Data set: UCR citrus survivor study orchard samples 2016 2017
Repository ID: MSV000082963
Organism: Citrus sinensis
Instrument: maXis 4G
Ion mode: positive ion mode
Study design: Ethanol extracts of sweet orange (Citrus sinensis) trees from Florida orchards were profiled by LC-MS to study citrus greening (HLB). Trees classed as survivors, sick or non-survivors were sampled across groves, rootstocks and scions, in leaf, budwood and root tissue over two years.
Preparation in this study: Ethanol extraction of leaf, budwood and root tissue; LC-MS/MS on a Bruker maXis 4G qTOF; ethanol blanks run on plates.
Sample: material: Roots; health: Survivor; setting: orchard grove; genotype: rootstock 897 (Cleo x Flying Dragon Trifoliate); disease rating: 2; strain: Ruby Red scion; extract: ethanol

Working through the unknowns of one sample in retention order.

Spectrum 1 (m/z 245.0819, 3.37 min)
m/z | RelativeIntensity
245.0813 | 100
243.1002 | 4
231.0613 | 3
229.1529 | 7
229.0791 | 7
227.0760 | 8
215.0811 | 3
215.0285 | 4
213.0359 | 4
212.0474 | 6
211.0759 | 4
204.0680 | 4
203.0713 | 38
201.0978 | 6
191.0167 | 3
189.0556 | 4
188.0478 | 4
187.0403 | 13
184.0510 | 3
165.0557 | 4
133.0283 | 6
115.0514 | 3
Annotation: Best ion formula, uncertain: C14H13O4+. Estimated probability 0.79.
Annotated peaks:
- 133.0283 C8H5O2+
- 165.0557 C9H9O3+ (loss of C5H4O)
- 187.0403 C11H7O3+ (loss of C3H6O)
- 189.0556 C11H9O3+ (loss of C3H4O)
- 203.0713 C12H11O3+ (loss of C2H2O)
- 245.0813 precursor
Structure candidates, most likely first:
- 7-methoxy-8-[(E)-3-oxobut-1-enyl]chromen-2-one, COc1ccc2ccc(=O)oc2c1C=CC(C)=O as [M+H]+ 0.05
- Khellactone, CC1(C)Oc2ccc3ccc(=O)oc3c2C(O)C1O as [M+H-H2O]+ 0.05
- Suberenone, COc1cc2oc(=O)ccc2cc1C=CC(C)=O as [M+H]+ 0.04
- something else 0.86

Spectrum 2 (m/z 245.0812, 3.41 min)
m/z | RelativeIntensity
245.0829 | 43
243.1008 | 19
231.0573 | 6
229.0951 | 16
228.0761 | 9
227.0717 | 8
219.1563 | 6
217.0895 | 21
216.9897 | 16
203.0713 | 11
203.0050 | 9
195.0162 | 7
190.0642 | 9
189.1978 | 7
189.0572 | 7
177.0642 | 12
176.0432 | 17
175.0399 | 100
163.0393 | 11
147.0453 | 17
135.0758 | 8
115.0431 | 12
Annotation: Likely formula C14H12O4 ([M+H]+, ion C14H13O4+). Estimated probability 0.72.
Annotated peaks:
- 147.0453 C9H7O2+ (loss of C5H6O2)
- 163.0393 C9H7O3+ (loss of C5H6O)
- 175.0399 C10H7O3+ (loss of C4H6O)
- 203.0713 C12H11O3+ (loss of C2H2O)
- 227.0717 C14H11O3+ (loss of H2O)
- 245.0829 precursor
Structure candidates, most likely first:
- CC1(C)Oc2ccc3ccc(=O)oc3c2CC1=O as [M+H]+ 0.04
- Khellactone, CC1(C)Oc2ccc3ccc(=O)oc3c2C(O)C1O as [M+H-H2O]+ 0.03
- CC(C=O)=CCc1c(O)ccc2ccc(=O)oc12 as [M+H]+ (in silico) 0.03
- something else 0.90

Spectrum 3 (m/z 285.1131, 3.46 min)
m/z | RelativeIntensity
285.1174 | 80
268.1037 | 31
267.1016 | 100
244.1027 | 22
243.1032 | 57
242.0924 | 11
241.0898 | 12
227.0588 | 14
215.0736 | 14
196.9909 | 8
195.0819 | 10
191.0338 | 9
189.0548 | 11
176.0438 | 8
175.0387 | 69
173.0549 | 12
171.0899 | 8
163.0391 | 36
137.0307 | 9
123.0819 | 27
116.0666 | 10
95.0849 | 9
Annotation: Precursor loses C2H2O to 243.1032. Ranked ion formulas (unconfirmed): C17H17O4+, score 0.95. If right, neutral C17H16O4, [M+H]+. Assuming C17H17O4+: main product ions: 267.1016 C17H15O3+, 243.1032 C15H15O3+, 195.0819 C14H11O+, 191.0338 C10H7O4+, 189.0548 C11H9O3+, 175.0387 C10H7O3+, 163.0391 C9H7O3+, 123.0819 C8H11O+, 95.0849 C7H11+.

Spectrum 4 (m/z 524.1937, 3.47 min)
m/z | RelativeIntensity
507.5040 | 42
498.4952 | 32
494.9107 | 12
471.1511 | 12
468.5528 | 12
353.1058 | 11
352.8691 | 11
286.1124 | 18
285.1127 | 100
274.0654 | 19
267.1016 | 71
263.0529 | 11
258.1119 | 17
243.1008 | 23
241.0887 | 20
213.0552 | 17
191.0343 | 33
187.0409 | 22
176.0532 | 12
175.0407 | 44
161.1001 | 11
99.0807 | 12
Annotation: Ranked ion formulas (unconfirmed): C25H34NO9S+, score 0.13; C19H35NNaO14+, score 0.08.

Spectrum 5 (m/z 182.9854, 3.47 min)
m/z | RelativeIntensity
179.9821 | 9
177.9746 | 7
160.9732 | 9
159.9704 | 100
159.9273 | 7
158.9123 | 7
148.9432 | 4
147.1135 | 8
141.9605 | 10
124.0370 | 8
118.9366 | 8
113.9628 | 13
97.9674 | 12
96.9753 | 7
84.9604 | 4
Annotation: Likely inorganic or metal-containing ion. Estimated probability 0.80.

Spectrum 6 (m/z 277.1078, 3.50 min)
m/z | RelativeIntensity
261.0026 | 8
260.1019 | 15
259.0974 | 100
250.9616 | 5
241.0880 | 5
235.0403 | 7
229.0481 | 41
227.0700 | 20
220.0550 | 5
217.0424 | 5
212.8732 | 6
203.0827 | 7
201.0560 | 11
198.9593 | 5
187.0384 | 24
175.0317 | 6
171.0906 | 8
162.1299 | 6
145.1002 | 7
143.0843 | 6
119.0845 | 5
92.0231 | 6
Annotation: Likely formula C15H16O5 ([M+H]+, ion C15H17O5+). A better scan would help confirm this. Estimated probability 0.76.
Annotated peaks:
- 119.0845 C9H11+
- 187.0384 C11H7O3+ (loss of C4H10O2)
- 201.0560 C12H9O3+ (loss of C3H8O2)
- 227.0700 C14H11O3+ (loss of CH6O2)
- 241.0880 C15H13O3+ (loss of 2 H2O)
- 259.0974 C15H15O4+ (loss of H2O)

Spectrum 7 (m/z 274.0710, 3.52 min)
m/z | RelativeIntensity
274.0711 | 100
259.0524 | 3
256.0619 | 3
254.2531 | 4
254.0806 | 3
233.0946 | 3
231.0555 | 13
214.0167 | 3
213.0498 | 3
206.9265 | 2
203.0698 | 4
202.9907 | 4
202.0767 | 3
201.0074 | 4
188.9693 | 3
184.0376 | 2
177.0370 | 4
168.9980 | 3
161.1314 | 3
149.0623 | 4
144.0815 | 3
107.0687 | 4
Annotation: Best ion formula, uncertain: C14H12NO5+.

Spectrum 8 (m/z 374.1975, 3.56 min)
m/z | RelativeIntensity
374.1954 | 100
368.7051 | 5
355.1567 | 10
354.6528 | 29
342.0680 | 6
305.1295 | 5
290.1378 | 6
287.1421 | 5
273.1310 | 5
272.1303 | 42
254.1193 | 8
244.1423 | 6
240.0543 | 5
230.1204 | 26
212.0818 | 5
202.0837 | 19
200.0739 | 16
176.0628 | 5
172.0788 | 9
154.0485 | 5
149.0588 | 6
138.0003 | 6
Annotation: Composition C21H28NO5+; not identified further. A better scan would help confirm this.

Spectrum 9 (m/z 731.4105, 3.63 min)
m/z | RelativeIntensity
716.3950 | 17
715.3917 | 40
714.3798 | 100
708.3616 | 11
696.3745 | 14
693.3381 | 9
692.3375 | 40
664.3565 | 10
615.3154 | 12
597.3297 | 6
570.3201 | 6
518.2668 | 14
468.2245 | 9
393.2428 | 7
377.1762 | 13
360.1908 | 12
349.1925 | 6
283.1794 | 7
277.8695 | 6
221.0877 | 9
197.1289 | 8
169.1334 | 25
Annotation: Likely formula C35H51N7O9 ([M+NH4]+, ion C35H55N8O9+). A better scan would help confirm this. Estimated probability 0.77.
Annotated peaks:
- 169.1334 C9H17N2O+
- 197.1289 C10H17N2O2+
- 221.0877 C6H13N4O5+
- 615.3154 C30H43N6O8+
- 696.3745 C35H50N7O8+ (loss of H2O + NH3)
- 714.3798 C35H52N7O9+ (loss of NH3)

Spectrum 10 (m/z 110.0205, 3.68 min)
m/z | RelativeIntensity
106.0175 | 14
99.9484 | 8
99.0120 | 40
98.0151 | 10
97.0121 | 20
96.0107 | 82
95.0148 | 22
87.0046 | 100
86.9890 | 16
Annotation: Likely magnesium adduct ion: MgC2H4N3O+. A better scan would help confirm this. Estimated probability 0.86.

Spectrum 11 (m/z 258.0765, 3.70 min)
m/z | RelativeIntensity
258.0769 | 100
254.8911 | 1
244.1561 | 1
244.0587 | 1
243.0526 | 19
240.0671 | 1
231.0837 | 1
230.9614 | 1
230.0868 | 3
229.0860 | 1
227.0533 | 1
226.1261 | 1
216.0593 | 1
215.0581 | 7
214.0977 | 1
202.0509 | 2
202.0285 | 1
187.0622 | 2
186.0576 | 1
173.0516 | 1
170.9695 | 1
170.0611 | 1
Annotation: Best ion formula, uncertain: C14H12NO4+. A better scan would help confirm this. Estimated probability 0.83.
Annotated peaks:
- 170.0611 C11H8NO+ (loss of C3H4O3)
- 202.0509 C11H8NO3+ (loss of C3H4O)
- 240.0671 C14H10NO3+ (loss of H2O)
- 258.0769 precursor

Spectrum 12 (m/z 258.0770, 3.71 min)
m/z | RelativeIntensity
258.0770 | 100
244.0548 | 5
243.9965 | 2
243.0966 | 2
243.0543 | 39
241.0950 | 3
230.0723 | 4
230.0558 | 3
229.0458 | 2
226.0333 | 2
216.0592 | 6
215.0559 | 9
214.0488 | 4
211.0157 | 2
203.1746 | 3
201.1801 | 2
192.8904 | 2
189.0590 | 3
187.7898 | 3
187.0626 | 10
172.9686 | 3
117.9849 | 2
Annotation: Best ion formula, uncertain: C14H12NO4+. A better scan would help confirm this. Estimated probability 0.83.
Annotated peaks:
- 214.0488 C12H8NO3+ (loss of C2H4O)
- 258.0770 precursor

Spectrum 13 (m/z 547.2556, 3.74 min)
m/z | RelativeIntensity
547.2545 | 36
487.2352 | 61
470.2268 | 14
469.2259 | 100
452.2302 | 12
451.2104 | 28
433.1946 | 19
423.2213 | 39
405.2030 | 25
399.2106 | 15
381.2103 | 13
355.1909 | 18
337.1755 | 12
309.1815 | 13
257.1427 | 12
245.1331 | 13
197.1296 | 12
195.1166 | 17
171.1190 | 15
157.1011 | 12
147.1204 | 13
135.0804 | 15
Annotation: Best ion formula, uncertain: C29H39O10+. A better scan would help confirm this. Estimated probability 0.82.
Annotated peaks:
- 135.0804 C9H11O+
- 157.1011 C12H13+
- 195.1166 C15H15+
- 245.1331 C19H17+
- 355.1909 C22H27O4+
- 451.2104 C27H31O6+ (loss of C2H8O4)
- 469.2259 C27H33O7+ (loss of C2H6O3)
- 487.2352 C27H35O8+ (loss of C2H4O2)
- 547.2545 precursor

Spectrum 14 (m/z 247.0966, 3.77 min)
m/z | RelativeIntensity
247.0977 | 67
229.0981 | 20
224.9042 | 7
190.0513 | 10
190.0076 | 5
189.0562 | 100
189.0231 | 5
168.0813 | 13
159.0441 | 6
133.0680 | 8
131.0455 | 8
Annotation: Likely formula C14H14O4 ([M+H]+, ion C14H15O4+). A better scan would help confirm this. Estimated probability 0.76.
Annotated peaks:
- 159.0441 C10H7O2+ (loss of C4H8O2)
- 189.0562 C11H9O3+ (loss of C3H6O)
- 247.0977 precursor
Structure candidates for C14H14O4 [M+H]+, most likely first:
- Diallyl phthalate, C=CCOC(=O)c1ccccc1C(=O)OCC=C 0.09
- 7-methoxy-8-(3-oxobutyl)chromen-2-one, COc1ccc2ccc(=O)oc2c1CCC(C)=O 0.07
- something else 0.84

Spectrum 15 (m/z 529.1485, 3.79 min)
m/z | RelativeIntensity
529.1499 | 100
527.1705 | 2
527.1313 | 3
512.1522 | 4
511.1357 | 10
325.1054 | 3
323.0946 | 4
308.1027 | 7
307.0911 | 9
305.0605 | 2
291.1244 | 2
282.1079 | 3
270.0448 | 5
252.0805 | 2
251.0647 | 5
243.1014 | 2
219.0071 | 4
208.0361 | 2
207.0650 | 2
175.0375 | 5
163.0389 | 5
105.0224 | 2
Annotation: Ranked ion formulas (unconfirmed): C22H29N2O11S+, score 0.15.

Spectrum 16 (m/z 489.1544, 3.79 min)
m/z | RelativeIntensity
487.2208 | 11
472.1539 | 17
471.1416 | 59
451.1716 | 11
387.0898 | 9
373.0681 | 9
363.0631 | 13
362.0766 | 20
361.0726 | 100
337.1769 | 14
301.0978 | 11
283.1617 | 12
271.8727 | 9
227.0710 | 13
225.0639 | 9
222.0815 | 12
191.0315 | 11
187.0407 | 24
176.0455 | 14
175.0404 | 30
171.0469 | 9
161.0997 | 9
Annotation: Likely formula C28H24O8 ([M+H]+, ion C28H25O8+). Class: Coumarins and derivatives. A better scan would help confirm this. Estimated probability 0.86.
Annotated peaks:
- 175.0404 C10H7O3+
- 187.0407 C11H7O3+
- 227.0710 C14H11O3+
- 361.0726 C21H13O6+
- 387.0898 C23H15O6+
- 471.1416 C28H23O7+ (loss of H2O)
Structure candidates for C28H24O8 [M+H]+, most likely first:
- CC1(C)C=Cc2c(cc3oc(=O)ccc3c2OC2c3c(ccc4ccc(=O)oc34)OC(C)(C)C2O)O1 0.08
- Khelmarin D, CC1(C)C=Cc2c(cc(OC3c4c(ccc5ccc(=O)oc45)OC(C)(C)C3O)c3ccc(=O)oc23)O1 0.07
- CC1(C)C=C(OC2c3c(ccc4ccc(=O)oc34)OC(C)(C)C2O)c2cc3ccc(=O)oc3cc2O1 0.03
- something else 0.82

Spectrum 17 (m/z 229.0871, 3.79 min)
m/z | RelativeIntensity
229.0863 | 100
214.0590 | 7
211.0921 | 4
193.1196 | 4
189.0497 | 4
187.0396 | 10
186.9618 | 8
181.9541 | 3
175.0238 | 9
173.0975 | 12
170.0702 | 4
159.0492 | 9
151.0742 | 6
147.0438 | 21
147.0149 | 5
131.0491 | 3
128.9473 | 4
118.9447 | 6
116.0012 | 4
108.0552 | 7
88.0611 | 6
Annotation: Best ion formula, uncertain: C14H13O3+.

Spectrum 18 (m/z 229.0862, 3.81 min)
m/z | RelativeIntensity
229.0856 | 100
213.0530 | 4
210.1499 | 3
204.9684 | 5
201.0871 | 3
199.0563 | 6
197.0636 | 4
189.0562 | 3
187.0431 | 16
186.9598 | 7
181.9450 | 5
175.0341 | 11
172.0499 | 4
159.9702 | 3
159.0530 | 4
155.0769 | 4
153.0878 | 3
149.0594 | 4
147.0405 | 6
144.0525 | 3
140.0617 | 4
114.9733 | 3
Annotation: Best ion formula, uncertain: C14H13O3+.

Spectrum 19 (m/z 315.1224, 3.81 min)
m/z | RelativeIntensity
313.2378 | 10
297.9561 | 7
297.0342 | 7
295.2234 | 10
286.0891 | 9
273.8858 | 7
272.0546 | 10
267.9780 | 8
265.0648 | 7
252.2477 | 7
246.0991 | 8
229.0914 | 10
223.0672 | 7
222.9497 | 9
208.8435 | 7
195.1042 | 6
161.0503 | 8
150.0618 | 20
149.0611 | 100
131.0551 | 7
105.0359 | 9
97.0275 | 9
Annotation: Best ion formula, uncertain: C18H19O5+. Estimated probability 0.60.
Annotated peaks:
- 97.0275 C5H5O2+
- 149.0611 C9H9O2+
Structure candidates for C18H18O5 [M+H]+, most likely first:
- Diethylene glycol dibenzoate, O=C(OCCOCCOC(=O)c1ccccc1)c1ccccc1 0.43
- something else 0.57

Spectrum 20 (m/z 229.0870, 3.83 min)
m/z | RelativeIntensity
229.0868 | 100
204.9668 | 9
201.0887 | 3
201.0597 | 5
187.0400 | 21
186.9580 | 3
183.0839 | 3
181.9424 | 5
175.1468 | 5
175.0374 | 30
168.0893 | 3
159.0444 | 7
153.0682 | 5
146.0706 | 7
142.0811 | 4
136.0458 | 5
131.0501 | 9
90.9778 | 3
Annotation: Likely formula C14H12O3 ([M+H]+, ion C14H13O3+).

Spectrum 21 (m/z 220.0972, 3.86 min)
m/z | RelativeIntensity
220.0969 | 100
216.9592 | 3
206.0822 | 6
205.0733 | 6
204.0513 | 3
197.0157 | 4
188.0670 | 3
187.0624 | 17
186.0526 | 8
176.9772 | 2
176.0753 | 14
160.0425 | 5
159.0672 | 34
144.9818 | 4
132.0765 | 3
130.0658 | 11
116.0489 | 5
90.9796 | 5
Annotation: Composition C12H14NO3+; not identified further. A better scan would help confirm this. Estimated probability 0.97.
Annotated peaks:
- 116.0489 C8H6N+
- 130.0658 C9H8N+ (loss of C3H6O3)
- 206.0822 C11H12NO3+ (loss of CH2)
- 220.0969 precursor

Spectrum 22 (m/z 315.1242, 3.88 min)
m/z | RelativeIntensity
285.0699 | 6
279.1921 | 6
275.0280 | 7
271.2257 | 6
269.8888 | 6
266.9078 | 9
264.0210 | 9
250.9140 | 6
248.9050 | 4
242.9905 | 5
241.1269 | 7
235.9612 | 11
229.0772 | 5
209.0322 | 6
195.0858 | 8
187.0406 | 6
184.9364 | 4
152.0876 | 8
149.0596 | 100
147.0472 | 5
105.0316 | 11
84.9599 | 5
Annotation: Likely Diethylene glycol dibenzoate, O=C(OCCOCCOC(=O)c1ccccc1)c1ccccc1 or a close isomer (C18H18O5, [M+H]+). A better scan would help confirm this. Estimated probability 0.70.
Annotated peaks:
- 149.0596 C9H9O2+
- 187.0406 C11H7O3+
Structure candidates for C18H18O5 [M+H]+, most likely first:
- Diethylene glycol dibenzoate, O=C(OCCOCCOC(=O)c1ccccc1)c1ccccc1 0.42
- something else 0.58
